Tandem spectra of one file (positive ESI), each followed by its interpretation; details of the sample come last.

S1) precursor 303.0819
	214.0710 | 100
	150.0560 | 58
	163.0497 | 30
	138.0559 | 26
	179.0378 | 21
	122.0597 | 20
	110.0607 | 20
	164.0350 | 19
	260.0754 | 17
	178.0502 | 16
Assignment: Ranked ion formulas (unconfirmed): C15H15N2O3S+ 0.11. Mass differences fit HNCO to 260.0754. Retention time: 1.4 min.

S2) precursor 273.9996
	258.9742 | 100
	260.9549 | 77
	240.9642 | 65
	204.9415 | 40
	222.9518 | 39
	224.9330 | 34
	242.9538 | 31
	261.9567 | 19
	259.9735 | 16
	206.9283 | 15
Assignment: Likely inorganic or metal-containing ion. Confidence 0.80. Retention time: 8.3 min.

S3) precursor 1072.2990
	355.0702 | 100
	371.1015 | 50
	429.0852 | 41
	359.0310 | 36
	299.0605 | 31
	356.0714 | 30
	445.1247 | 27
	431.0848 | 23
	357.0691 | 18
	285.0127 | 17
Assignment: Likely siloxane background ion. Confidence 0.95. Retention time: 12.6 min.

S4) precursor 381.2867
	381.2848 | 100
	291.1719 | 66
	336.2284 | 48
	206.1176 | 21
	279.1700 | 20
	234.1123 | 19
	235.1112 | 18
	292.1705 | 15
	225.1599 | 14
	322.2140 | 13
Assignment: Best ion formula, uncertain: C20H37N4O3+. This scan alone may not settle the call. Retention time: 13.9 min.

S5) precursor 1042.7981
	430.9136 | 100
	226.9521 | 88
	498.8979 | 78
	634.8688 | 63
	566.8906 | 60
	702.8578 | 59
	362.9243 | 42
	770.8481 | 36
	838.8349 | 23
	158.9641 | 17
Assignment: Likely salt cluster ion: C15H13O28F3Na15+. Confidence 0.95. Retention time: 14.2 min.

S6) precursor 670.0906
	152.0575 | 100
	622.0299 | 100 "C17H18N7O15P2+ (C2H8O lost)"
	307.0246 | 12
	623.0338 | 10
	97.0348 | 10
	539.9987 | 8
	153.0424 | 7
	439.9367 | 7
	602.0224 | 7 "C14H18N7O16P2+ (C5H8 lost)"
	288.9445 | 7
Assignment: Best ion formula, uncertain: C19H26N7O16P2+. Confidence 0.58. Retention time: 16.8 min.
Candidates for C19H25N7O16P2 [M+H]+, with the chance of each: Nc1nc2c(ncn2C2OC(CO)C(OP(=O)(O)OCC3OC(n4ccc(=O)[nH]c4=O)C(O)C3OP(=O)(O)O)C2O)c(=O)[nH]1: 0.21; Nc1nc2c(ncn2C2OC(COP(=O)(O)OP(=O)(O)OCC3OC(n4ccc(=O)[nH]c4=O)C(O)C3O)C(O)C2O)c(=O)[nH]1: 0.06; Nc1nc2c(ncn2C2OC(COP(=O)(O)O)C(OP(=O)(O)OCC3OC(n4ccc(=O)[nH]c4=O)C(O)C3O)C2O)c(=O)[nH]1: 0.06; Nc1nc2c(ncn2C2OC(COP(=O)(O)O)C(O)C2OP(=O)(O)OCC2OC(n3ccc(=O)[nH]c3=O)C(O)C2O)c(=O)[nH]1: 0.06; Nc1nc2c(ncn2C2OC(COP(=O)(OCC3OC(n4ccc(=O)[nH]c4=O)C(O)C3O)OP(=O)(O)O)C(O)C2O)c(=O)[nH]1: 0.04; not listed: 0.57

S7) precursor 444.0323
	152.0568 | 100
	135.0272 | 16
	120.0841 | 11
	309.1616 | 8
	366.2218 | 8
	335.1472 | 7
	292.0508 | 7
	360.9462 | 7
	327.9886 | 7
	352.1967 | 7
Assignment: Tentatively Guanosine diphosphate, Nc1nc(=O)c2ncn(C3OC(COP(=O)(O)OP(=O)(O)O)C(O)C3O)c2[nH]1 or a related isomer (C10H15N5O11P2, [M+H]+). Confidence 0.60. Retention time: 18.3 min.
Candidates for C10H15N5O11P2 [M+H]+, with the chance of each: Guanosine diphosphate, Nc1nc(=O)c2ncn(C3OC(COP(=O)(O)OP(=O)(O)O)C(O)C3O)c2[nH]1: 0.39; Nc1nc2c(ncn2C2OC(CO)C(OP(=O)(O)OP(=O)(O)O)C2O)c(=O)[nH]1: 0.04; not listed: 0.57

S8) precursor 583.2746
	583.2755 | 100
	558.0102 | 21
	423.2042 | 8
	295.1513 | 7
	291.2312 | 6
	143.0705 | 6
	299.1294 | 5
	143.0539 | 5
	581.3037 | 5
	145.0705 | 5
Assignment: Unknown. Retention time: 19.2 min.

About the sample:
Instrument: maXis
Run type: standard
Material: tetrodotoxin
Title: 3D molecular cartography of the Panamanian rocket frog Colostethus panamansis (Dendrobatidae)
Keywords: Colostethus panamansis, 3D molecular cartography, skin-associated bacteria
Accession: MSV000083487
